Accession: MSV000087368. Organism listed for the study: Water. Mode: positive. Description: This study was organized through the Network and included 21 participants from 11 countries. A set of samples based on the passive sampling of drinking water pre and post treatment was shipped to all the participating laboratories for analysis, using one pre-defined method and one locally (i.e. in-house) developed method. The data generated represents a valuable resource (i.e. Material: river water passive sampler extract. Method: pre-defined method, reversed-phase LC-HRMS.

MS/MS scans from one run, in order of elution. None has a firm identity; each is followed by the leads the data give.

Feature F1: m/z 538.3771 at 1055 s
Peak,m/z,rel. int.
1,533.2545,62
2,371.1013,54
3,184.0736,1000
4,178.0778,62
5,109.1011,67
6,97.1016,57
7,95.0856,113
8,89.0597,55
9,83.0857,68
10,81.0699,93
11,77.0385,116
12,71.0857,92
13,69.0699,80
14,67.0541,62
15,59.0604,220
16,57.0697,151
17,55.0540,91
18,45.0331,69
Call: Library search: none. No formula scored well. Fragments with one fitting formula: 109.1011 C8H13+, 97.1016 C7H13+, 95.0856 C7H11+, 89.0597 C4H9O2+, 83.0857 C6H11+, 81.0699 C6H9+, 77.0385 C6H5+, 71.0857 C5H11+, 69.0699 C5H9+, 67.0541 C5H7+, 59.0604 C2H7N2+, 57.0697 C4H9+, 55.0540 C4H7+, 45.0331 C2H5O+.

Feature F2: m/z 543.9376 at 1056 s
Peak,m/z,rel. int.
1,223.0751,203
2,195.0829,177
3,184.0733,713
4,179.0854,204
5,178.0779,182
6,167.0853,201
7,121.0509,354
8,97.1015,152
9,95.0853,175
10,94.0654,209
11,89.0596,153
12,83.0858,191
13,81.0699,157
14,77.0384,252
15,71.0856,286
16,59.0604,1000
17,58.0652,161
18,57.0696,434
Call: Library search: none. No formula scored well. Fragments with one fitting formula: 97.1015 C7H13+, 95.0853 C7H11+, 94.0654 C6H8N+, 89.0596 C4H9O2+, 83.0858 C6H11+, 81.0699 C6H9+, 77.0384 C6H5+, 71.0856 C5H11+, 59.0604 C2H7N2+, 58.0652 C3H8N+, 57.0696 C4H9+. Possible markers: 89.0596 (polyethylene glycol unit).

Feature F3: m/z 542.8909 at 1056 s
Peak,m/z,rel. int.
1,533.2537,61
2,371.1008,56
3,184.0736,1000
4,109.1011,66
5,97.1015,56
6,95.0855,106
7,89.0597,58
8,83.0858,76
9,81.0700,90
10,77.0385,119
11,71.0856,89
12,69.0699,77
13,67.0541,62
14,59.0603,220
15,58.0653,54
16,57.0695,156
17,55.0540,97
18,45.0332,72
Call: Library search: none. No formula scored well. Fragments with one fitting formula: 109.1011 C8H13+, 97.1015 C7H13+, 95.0855 C7H11+, 89.0597 C4H9O2+, 83.0858 C6H11+, 81.0700 C6H9+, 77.0385 C6H5+, 71.0856 C5H11+, 69.0699 C5H9+, 67.0541 C5H7+, 59.0603 C2H7N2+, 58.0653 C3H8N+, 57.0695 C4H9+, 55.0540 C4H7+, 45.0332 C2H5O+.

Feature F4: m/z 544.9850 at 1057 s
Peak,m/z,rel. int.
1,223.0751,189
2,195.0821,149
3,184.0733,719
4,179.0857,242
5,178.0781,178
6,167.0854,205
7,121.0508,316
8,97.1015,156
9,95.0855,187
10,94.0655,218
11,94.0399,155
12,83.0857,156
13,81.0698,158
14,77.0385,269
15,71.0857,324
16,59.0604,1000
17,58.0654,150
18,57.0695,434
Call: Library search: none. No formula scored well. Fragments with one fitting formula: 97.1015 C7H13+, 95.0855 C7H11+, 94.0655 C6H8N+, 94.0399 C4H4N3+, 83.0857 C6H11+, 81.0698 C6H9+, 77.0385 C6H5+, 71.0857 C5H11+, 59.0604 C2H7N2+, 58.0654 C3H8N+, 57.0695 C4H9+.

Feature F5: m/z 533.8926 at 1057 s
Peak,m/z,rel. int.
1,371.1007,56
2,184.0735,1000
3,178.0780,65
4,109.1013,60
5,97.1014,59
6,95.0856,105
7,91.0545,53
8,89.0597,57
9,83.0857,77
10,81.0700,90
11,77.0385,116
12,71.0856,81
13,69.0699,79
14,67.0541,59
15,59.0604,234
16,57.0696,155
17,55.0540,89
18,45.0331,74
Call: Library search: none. No formula scored well. Fragments with one fitting formula: 109.1013 C8H13+, 97.1014 C7H13+, 95.0856 C7H11+, 91.0545 C7H7+, 89.0597 C4H9O2+, 83.0857 C6H11+, 81.0700 C6H9+, 77.0385 C6H5+, 71.0856 C5H11+, 69.0699 C5H9+, 67.0541 C5H7+, 59.0604 C2H7N2+, 57.0696 C4H9+, 55.0540 C4H7+, 45.0331 C2H5O+.

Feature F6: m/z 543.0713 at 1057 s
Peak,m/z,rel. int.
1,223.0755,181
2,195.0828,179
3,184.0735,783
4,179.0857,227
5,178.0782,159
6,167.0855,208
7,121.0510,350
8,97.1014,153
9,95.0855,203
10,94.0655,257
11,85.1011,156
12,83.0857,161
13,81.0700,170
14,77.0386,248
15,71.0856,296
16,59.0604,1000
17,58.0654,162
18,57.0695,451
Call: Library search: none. No formula scored well. Fragments with one fitting formula: 97.1014 C7H13+, 95.0855 C7H11+, 94.0655 C6H8N+, 85.1011 C6H13+, 83.0857 C6H11+, 81.0700 C6H9+, 77.0386 C6H5+, 71.0856 C5H11+, 59.0604 C2H7N2+, 58.0654 C3H8N+, 57.0695 C4H9+.

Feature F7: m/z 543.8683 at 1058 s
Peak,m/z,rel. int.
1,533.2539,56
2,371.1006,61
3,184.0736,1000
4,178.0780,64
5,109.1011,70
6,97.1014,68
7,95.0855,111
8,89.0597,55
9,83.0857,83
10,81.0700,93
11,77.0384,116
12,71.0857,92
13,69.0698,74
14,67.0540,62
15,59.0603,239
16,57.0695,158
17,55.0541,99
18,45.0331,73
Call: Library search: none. No formula scored well. Fragments with one fitting formula: 109.1011 C8H13+, 97.1014 C7H13+, 95.0855 C7H11+, 89.0597 C4H9O2+, 83.0857 C6H11+, 81.0700 C6H9+, 77.0384 C6H5+, 71.0857 C5H11+, 69.0698 C5H9+, 67.0540 C5H7+, 59.0603 C2H7N2+, 57.0695 C4H9+, 55.0541 C4H7+, 45.0331 C2H5O+.

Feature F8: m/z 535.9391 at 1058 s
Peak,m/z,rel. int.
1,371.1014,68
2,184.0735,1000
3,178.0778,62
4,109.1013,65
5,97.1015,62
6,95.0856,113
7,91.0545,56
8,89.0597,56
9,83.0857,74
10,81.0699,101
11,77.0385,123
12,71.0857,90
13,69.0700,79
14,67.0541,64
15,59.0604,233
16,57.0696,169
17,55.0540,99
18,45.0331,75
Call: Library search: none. No formula scored well. Fragments with one fitting formula: 109.1013 C8H13+, 97.1015 C7H13+, 95.0856 C7H11+, 91.0545 C7H7+, 89.0597 C4H9O2+, 83.0857 C6H11+, 81.0699 C6H9+, 77.0385 C6H5+, 71.0857 C5H11+, 69.0700 C5H9+, 67.0541 C5H7+, 59.0604 C2H7N2+, 57.0696 C4H9+, 55.0540 C4H7+, 45.0331 C2H5O+.
